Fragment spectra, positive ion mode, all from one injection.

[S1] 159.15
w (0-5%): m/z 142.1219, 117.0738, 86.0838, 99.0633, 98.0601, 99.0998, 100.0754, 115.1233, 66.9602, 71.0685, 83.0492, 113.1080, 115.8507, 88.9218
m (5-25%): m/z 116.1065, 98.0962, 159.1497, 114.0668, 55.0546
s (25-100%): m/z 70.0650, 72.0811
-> By mass alone: 98.0962 C6H12N+, 72.0811 C4H10N+, 70.0650 C4H8N+, 55.0546 C4H7+. Often a marker: 70.0650 (proline immonium); isomers are possible. Elutes at 9.3 min.

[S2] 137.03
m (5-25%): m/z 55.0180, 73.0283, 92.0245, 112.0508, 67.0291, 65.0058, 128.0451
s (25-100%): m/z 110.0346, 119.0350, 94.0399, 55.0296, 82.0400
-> No confident match or formula. Elutes at 9.3 min.

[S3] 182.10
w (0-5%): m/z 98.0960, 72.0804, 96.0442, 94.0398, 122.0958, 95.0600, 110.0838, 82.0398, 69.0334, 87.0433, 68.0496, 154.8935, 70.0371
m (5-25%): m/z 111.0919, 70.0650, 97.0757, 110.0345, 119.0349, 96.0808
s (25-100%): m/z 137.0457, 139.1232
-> By mass alone: 96.0808 C6H10N+, 70.0650 C4H8N+. Elutes at 9.3 min.

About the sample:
Organism: Homo sapiens
Instrument: Q Exactive
Sample: extract: chloroform/methanol/water (1:3:1); method: pHILIC, Q Exactive, positive mode MS/MS; clinical group: resistant hypertension patients; material: urine; smoking: NonSmoker
Dataset: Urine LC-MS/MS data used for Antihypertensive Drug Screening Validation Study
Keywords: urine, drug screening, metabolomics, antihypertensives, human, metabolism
